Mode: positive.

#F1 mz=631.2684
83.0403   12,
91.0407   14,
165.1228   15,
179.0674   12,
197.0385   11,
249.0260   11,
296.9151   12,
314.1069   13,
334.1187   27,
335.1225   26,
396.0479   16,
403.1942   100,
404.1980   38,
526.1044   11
Ion formula probably C38H40NaO7+. This scan alone may not settle the call. Retention time: 9.3 min.

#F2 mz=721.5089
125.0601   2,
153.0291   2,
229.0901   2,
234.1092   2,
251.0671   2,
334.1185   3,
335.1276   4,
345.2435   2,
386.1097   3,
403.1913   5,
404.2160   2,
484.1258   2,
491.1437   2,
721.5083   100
By mass alone: 153.0291 C6H5N2O3+, 125.0601 C7H9O2+. Retention time: 9.3 min.

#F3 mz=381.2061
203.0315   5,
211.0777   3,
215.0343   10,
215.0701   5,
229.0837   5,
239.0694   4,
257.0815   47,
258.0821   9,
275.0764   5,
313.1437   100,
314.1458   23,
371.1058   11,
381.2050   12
Ion formula probably C22H30NaO4+. This scan alone may not settle the call. Retention time: 9.3 min.

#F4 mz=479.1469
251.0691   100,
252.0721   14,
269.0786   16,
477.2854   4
Ion formula probably C28H24NaO6+. This scan alone may not settle the call. Confidence 0.90. Retention time: 9.3 min.
Peaks: 251.0691: C14H12NaO3+; 269.0786: C14H14NaO4+

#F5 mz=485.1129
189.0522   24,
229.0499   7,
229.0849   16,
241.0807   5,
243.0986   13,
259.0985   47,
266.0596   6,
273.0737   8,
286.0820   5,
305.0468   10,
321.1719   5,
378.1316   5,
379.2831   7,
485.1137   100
Ion formula probably C23H21F3N2NaO3S+. Another ion of the same compound would help confirm this. Confidence 0.62. Retention time: 9.0 min.
Peaks: 286.0820: C15H12F3NNa+; 305.0468: C13H12F3O3S+; 485.1137: C23H21F3N2NaO3S+ (precursor)

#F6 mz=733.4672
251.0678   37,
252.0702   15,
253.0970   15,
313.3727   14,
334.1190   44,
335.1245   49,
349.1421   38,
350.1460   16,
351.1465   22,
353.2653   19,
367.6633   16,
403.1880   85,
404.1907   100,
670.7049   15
No annotation. Retention time: 9.2 min.

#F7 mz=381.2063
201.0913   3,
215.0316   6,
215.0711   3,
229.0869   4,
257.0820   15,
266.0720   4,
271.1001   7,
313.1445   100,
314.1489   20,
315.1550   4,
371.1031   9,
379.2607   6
Ion formula probably C24H29O4+. This scan alone may not settle the call. Confidence 0.81. Retention time: 9.3 min.
Peaks: 257.0820: C15H13O4+; 313.1445: C19H21O4+ (loss of C5H8)

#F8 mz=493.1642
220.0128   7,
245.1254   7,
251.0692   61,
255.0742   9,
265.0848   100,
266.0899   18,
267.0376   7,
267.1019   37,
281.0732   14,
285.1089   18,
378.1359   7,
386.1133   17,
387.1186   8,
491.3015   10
Likely formula C29H26O6 ([M+Na]+, ion C29H26NaO6+). This scan alone may not settle the call. Confidence 0.73. Retention time: 9.1 min.
Peaks: 267.1019: C17H15O3+; 285.1089: C15H18NaO4+

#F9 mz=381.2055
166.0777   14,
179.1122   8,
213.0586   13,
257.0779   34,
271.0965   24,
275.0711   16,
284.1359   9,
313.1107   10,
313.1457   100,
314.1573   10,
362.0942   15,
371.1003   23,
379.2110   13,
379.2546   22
Ion formula probably C24H29O4+. This scan alone may not settle the call. Retention time: 9.0 min.

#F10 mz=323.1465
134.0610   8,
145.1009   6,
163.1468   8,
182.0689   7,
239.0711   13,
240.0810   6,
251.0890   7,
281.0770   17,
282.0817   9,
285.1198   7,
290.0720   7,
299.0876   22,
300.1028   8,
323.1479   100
By mass alone: 145.1009 C11H13+. Retention time: 9.2 min.

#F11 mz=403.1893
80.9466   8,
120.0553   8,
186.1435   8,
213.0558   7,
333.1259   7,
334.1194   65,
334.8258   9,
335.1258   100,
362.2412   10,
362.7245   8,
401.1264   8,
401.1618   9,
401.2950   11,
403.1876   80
Likely formula C24H28O4 ([M+Na]+, ion C24H28NaO4+). This scan alone may not settle the call. Confidence 0.75. Retention time: 9.3 min.
Peaks: 213.0558: C13H9O3+; 335.1258: C19H20NaO4+ (loss of C5H8); 403.1876: C24H28NaO4+ (precursor)

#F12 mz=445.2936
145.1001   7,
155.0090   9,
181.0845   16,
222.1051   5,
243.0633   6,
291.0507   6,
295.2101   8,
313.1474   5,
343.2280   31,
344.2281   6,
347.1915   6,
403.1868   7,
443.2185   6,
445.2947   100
Ion formula probably C25H42NaO5+. This scan alone may not settle the call. Retention time: 9.1 min.

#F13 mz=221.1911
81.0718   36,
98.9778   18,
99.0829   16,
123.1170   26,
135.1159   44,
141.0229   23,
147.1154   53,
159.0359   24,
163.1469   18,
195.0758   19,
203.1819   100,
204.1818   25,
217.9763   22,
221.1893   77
Ion formula probably C15H25O+. Retention time: 9.1 min.

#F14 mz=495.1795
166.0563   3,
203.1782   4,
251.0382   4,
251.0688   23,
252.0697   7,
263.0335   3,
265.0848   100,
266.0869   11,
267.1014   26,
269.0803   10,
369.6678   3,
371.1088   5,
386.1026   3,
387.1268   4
Tentative formulas, best first: C23H31N2O8S+ (79% of fragment height). Retention time: 9.1 min.

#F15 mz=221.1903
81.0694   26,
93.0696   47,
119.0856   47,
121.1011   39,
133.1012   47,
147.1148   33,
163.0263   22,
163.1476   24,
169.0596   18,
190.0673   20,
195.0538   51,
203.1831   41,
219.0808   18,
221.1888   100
The ion is C15H25O+. Retention time: 9.0 min.

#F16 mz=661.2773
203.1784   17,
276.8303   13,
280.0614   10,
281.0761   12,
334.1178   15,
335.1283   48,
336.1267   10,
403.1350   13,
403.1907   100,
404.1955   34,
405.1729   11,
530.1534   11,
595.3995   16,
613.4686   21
Likely formula C39H42O8 ([M+Na]+, ion C39H42NaO8+). This scan alone may not settle the call. Confidence 0.77. Retention time: 9.3 min.
Peaks: 334.1178: C19H19NaO4+•; 335.1283: C21H19O4+; 403.1907: C26H27O4+

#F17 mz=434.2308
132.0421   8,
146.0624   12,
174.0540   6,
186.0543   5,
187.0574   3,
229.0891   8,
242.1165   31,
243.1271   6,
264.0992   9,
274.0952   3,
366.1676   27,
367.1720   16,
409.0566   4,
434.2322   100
Ion formula probably C23H28N7O2+. Confidence 0.58. Retention time: 9.1 min.
Peaks: 132.0421: C6H4N4+•; 186.0543: C11H8NO2+; 229.0891: C17H11N+•; 264.0992: C13H10N7+; 274.0952: C15H10N6+•; 366.1676: C18H20N7O2+ (loss of C5H8); 434.2322: C23H28N7O2+ (precursor)
Chance of each structure for C23H27N7O2 [M+H]+: 37% CC(=O)c1cc2cnc(Nc3ccc(N4CCNCC4)cn3)nc2n(C2CCCC2)c1=O; 63% not listed

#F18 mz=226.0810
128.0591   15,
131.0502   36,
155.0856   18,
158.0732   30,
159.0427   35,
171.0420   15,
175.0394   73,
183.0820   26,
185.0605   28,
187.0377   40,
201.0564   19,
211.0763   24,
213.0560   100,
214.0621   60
By mass alone: 155.0856 C12H11+. Retention time: 9.2 min.

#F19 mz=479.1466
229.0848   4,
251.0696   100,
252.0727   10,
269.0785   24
Ion formula probably C28H24NaO6+. This scan alone may not settle the call. Confidence 0.90. Retention time: 9.1 min.
Peaks: 251.0696: C16H11O3+; 269.0785: C14H14NaO4+

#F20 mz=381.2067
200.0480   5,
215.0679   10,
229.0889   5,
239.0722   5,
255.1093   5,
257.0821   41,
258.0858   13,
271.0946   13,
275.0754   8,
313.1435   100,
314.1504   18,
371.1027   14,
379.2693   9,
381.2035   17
Ion formula probably C24H29O4+. This scan alone may not settle the call. Confidence 0.81. Retention time: 9.3 min.
Peaks: 257.0821: C15H13O4+; 313.1435: C19H21O4+ (loss of C5H8); 314.1504: C19H22O4+•; 381.2035: C24H29O4+ (precursor)

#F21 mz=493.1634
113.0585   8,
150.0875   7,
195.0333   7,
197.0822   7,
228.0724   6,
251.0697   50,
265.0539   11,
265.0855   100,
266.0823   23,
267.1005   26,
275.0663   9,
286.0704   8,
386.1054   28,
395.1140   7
Likely formula C29H26O6 ([M+Na]+, ion C29H26NaO6+). This scan alone may not settle the call. Confidence 0.75. Retention time: 9.3 min.
Peaks: 251.0697: C16H11O3+; 265.0855: C17H13O3+

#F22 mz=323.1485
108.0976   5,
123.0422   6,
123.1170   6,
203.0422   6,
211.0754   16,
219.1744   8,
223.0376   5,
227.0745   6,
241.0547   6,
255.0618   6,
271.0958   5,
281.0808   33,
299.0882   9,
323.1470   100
By mass alone: 123.1170 C9H15+. Retention time: 9.1 min.

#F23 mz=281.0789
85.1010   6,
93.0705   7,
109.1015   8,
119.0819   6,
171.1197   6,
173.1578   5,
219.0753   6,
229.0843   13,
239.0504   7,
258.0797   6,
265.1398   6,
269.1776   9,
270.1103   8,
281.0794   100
Ion formula probably C15H14NaO4+. This scan alone may not settle the call. Retention time: 9.1 min.

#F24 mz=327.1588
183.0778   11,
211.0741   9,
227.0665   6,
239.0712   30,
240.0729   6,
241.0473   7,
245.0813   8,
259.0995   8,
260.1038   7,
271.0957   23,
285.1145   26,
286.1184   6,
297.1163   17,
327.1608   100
The ion is C20H23O4+. This scan alone may not settle the call. Retention time: 9.1 min.

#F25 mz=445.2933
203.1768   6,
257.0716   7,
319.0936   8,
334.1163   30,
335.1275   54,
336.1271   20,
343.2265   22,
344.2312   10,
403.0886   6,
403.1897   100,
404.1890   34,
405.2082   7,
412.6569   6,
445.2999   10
Likely formula C25H42O5 ([M+Na]+, ion C25H42NaO5+). Much of the strong signal is not assigned to this ion. Retention time: 9.2 min.

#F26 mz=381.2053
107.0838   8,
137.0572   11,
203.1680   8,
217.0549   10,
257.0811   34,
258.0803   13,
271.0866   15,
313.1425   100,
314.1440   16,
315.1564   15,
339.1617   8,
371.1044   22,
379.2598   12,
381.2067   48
Ion formula probably C22H30NaO4+. This scan alone may not settle the call. Retention time: 9.1 min.

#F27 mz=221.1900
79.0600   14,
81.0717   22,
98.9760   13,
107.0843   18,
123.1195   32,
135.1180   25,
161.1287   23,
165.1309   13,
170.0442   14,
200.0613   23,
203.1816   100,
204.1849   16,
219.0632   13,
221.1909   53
The ion is C15H25O+. Much of the strong signal is not assigned to this ion. Retention time: 9.1 min.

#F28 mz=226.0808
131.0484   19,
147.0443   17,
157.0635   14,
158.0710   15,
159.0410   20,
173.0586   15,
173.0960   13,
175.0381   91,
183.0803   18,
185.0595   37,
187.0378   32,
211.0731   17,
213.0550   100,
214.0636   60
By mass alone: 158.0710 C9H8N3+. Retention time: 9.2 min.

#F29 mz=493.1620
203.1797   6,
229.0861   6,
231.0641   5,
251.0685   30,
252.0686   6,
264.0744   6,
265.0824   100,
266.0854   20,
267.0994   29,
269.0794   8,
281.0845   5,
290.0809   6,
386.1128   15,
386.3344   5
Likely formula C29H26O6 ([M+Na]+, ion C29H26NaO6+). This scan alone may not settle the call. Confidence 0.76. Retention time: 9.1 min.
Peaks: 229.0861: C14H13O3+; 231.0641: C13H11O4+; 251.0685: C14H12NaO3+; 265.0824: C15H14NaO3+; 267.0994: C15H16NaO3+; 269.0794: C14H14NaO4+; 386.1128: C22H19NaO5+•

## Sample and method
Sample origin: Citrus sinensis
MS platform: maXis 4G
Preparation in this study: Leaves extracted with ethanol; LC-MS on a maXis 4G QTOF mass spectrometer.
Extract: ethanol
Method: maXis 4G LC-MS
Material: leaf
Title: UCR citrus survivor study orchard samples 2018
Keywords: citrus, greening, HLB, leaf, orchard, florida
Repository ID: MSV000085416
